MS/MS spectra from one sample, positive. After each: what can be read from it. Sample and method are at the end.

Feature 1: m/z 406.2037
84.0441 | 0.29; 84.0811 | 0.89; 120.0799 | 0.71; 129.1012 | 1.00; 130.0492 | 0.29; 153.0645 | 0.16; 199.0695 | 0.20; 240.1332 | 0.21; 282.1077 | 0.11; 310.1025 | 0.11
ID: Small ions: 130.0492 C5H8NO3+, 120.0799 C8H10N+, 84.0811 C5H10N+, 84.0441 C4H6NO+. No confident formula. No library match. Observed at 0.9 min.

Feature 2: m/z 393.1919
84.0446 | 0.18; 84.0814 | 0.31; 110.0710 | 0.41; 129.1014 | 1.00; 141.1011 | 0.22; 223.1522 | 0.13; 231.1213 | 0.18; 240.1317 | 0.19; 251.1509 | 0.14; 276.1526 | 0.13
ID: Small ions: 84.0814 C5H10N+, 84.0446 C4H6NO+. No confident formula. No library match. Observed at 0.5 min.

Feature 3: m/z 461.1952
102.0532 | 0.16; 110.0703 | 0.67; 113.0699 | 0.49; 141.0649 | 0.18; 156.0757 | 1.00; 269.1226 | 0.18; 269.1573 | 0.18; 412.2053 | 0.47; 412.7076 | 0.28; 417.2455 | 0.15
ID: No confident formula. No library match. Observed at 0.6 min.

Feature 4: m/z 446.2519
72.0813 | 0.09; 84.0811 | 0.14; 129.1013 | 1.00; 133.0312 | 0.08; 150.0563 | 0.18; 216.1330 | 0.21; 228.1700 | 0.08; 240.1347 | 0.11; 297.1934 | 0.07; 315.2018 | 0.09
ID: Ion formula probably C20H36N3O8+. This scan alone may not settle the call. Observed at 0.9 min.
Annotated peaks: 72.0813 C4H10N+; 84.0811 C5H10N+; 216.1330 C9H18N3O3+; 228.1700 C11H22N3O2+; 240.1347 C11H18N3O3+

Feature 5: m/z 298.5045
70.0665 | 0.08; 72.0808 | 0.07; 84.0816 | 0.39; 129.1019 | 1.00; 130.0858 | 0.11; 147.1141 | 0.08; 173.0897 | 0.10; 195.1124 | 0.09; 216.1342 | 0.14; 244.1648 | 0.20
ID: Small ions: 84.0816 C5H10N+, 72.0808 C4H10N+. No confident formula. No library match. Observed at 0.9 min.

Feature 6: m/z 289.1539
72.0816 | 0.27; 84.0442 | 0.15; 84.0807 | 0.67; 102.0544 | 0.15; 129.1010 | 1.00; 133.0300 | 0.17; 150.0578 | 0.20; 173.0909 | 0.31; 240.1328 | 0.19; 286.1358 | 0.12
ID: Small ions: 102.0544 C4H8NO2+, 84.0807 C5H10N+, 84.0442 C4H6NO+, 72.0816 C4H10N+. No confident formula. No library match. Observed at 0.7 min.

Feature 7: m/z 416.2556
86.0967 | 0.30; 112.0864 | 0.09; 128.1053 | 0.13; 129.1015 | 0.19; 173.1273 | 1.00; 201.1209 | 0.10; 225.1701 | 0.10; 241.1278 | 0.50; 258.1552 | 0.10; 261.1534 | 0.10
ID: Small ions: 112.0864 C5H10N3+, 86.0967 C5H12N+. No confident formula. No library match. Observed at 0.8 min.

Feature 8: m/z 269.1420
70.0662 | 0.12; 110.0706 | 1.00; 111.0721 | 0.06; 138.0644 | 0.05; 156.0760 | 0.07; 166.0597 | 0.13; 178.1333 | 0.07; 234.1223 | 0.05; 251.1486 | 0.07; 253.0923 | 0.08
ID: Small ions: 110.0706 C5H8N3+. No confident formula. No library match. Observed at 0.4 min.

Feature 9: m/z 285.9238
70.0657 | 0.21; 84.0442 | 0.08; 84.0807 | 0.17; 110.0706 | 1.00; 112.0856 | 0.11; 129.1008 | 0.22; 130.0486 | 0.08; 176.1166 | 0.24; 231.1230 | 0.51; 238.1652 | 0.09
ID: Small ions: 84.0807 C5H10N+, 84.0442 C4H6NO+, 70.0657 C4H8N+. No confident formula. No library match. Observed at 0.3 min.

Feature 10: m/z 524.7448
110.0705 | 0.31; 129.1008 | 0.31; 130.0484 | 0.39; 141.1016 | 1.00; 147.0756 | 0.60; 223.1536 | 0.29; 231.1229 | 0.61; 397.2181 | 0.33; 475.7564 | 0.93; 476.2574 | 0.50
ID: Small ions: 147.0756 C5H11N2O3+, 110.0705 C5H8N3+. No confident formula. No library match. Observed at 0.6 min.

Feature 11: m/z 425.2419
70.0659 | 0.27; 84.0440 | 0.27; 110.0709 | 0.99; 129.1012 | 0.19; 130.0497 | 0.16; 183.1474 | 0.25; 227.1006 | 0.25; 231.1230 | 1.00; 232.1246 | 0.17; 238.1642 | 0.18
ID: Small ions: 130.0497 C5H8NO3+, 110.0709 C5H8N3+, 84.0440 C4H6NO+, 70.0659 C4H8N+. No confident formula. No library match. Observed at 0.6 min.

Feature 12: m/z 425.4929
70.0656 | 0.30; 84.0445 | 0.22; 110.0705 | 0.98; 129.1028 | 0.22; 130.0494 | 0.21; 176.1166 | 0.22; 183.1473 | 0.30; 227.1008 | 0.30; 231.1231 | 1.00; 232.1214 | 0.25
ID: Small ions: 130.0494 C5H8NO3+, 110.0705 C5H8N3+, 84.0445 C4H6NO+, 70.0656 C4H8N+. No confident formula. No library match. Observed at 0.6 min.

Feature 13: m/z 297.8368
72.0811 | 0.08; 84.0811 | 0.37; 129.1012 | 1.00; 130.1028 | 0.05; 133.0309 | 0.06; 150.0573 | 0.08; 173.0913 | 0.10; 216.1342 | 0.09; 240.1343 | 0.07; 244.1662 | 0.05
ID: Small ions: 84.0811 C5H10N+, 72.0811 C4H10N+. No confident formula. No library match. Observed at 0.8 min.

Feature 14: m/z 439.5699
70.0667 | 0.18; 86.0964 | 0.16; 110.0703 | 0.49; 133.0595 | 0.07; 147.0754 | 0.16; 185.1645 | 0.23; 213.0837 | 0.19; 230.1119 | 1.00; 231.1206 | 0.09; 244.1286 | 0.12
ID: Small ions: 147.0754 C5H11N2O3+, 86.0964 C5H12N+. No confident formula. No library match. Observed at 1.0 min.

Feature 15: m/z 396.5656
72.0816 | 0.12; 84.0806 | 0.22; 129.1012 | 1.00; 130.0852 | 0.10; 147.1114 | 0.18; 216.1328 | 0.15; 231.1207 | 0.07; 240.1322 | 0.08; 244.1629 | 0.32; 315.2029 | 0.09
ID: Small ions: 84.0806 C5H10N+, 72.0816 C4H10N+. No confident formula. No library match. Observed at 0.9 min.

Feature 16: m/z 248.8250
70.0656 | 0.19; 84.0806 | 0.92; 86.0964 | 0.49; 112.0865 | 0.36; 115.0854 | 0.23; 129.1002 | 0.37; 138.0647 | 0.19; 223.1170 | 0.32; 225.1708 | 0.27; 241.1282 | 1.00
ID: No confident formula. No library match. Observed at 0.5 min.

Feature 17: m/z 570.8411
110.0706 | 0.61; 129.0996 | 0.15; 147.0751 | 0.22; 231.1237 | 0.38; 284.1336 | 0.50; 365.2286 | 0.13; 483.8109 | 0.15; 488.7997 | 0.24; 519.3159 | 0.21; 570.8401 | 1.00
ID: Small ions: 110.0706 C5H8N3+. No confident formula. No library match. Observed at 0.4 min.

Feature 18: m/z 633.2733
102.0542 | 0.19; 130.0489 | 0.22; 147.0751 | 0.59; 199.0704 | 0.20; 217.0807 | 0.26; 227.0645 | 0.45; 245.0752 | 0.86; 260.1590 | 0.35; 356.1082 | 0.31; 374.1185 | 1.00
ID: Small ions: 102.0542 C4H8NO2+. No confident formula. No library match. Observed at 1.0 min.

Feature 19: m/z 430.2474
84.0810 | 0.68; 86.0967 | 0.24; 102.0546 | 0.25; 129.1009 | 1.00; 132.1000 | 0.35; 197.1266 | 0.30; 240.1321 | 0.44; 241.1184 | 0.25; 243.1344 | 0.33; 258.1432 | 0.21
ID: Small ions: 102.0546 C4H8NO2+, 86.0967 C5H12N+, 84.0810 C5H10N+. No confident formula. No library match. Observed at 1.0 min.

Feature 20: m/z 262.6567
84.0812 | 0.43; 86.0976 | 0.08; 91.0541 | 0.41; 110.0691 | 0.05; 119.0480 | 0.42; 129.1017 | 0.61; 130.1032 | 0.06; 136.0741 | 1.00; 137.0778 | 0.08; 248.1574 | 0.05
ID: No confident formula. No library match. Observed at 0.8 min.

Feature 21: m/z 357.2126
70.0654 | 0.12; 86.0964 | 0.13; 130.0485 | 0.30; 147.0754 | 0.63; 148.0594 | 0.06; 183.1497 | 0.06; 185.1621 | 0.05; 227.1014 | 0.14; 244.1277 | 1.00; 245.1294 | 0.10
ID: [M+H]+ of C16H28N4O5; a weak lead is Ile-Pro-Gln, CCC(C)C(N)C(=O)N1CCCC1C(=O)NC(CCC(N)=O)C(=O)O or something close to it. Observed at 0.8 min.
Candidates for C16H28N4O5 [M+H]+, with the chance of each: 0.38 Ile-Pro-Gln, CCC(C)C(N)C(=O)N1CCCC1C(=O)NC(CCC(N)=O)C(=O)O; 0.20 Leu-Pro-Gln, CC(C)CC(N)C(=O)N1CCCC1C(=O)NC(CCC(N)=O)C(=O)O; 0.42 none of these
Annotated peaks: 70.0654 C4H8N+; 86.0964 C5H12N+; 147.0754 C5H11N2O3+; 183.1497 C10H19N2O+ (loss of C6H10N2O4); 227.1014 C10H15N2O4+ (loss of C6H14N2O); 244.1277 C10H18N3O4+ (loss of C6H11NO)

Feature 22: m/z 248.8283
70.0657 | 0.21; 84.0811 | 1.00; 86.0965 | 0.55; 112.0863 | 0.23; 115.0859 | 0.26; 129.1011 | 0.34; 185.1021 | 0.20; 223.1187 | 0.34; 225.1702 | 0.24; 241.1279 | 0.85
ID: No confident formula. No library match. Observed at 0.5 min.

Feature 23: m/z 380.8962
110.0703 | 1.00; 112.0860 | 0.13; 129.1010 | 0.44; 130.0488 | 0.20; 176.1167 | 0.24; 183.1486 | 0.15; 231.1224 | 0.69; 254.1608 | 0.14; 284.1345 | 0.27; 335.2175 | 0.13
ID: No confident formula. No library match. Observed at 0.4 min.

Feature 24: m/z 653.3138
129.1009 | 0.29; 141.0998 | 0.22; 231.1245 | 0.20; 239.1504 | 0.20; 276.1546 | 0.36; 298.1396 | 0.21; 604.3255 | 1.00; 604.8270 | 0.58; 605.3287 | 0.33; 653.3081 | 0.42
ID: No confident formula. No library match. Observed at 0.4 min.

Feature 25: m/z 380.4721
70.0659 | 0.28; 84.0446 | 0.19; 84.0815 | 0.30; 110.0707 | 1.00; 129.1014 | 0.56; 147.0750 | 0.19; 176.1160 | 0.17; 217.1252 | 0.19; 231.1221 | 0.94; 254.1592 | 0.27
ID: Small ions: 110.0707 C5H8N3+, 84.0815 C5H10N+, 84.0446 C4H6NO+, 70.0659 C4H8N+. No confident formula. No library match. Observed at 0.9 min.

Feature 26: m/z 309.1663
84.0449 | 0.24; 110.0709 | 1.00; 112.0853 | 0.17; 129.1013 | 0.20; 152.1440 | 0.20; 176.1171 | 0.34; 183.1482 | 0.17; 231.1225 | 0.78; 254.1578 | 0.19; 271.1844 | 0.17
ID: Small ions: 110.0709 C5H8N3+, 84.0449 C4H6NO+. No confident formula. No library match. Observed at 1.0 min.

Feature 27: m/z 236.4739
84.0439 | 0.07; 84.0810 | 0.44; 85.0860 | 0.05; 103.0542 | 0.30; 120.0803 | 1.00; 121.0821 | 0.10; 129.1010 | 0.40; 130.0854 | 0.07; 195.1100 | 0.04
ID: No confident formula. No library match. Observed at 0.5 min.

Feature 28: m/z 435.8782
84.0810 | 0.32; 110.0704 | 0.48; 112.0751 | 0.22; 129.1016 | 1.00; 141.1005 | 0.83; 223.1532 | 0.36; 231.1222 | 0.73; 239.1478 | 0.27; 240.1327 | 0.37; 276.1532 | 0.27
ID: Small ions: 84.0810 C5H10N+. No confident formula. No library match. Observed at 0.4 min.

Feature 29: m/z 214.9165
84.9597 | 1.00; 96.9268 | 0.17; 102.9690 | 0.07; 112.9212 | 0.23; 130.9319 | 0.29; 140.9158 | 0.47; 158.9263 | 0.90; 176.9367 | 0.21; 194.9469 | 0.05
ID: Reads as inorganic or metal-containing ion. Observed at 0.2 min.

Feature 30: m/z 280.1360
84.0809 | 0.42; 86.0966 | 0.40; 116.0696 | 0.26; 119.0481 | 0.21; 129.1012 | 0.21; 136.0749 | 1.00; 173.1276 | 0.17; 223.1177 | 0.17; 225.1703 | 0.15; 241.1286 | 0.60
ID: Small ions: 116.0696 C5H10NO2+, 86.0966 C5H12N+, 84.0809 C5H10N+. No confident formula. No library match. Observed at 0.8 min.

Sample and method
Source given for the study: food metagenome
Instrument: maXis
Run details: method: C18 reverse phase UHPLC, ESI positive, Bruker maXis impact HD; extract: ethanol-water (19:1); material: Cheese_cow_semi_hard_or_soft; setting: solid material, frozen
Data set: GFOP - Food - Beverage - Data set 1
Tags: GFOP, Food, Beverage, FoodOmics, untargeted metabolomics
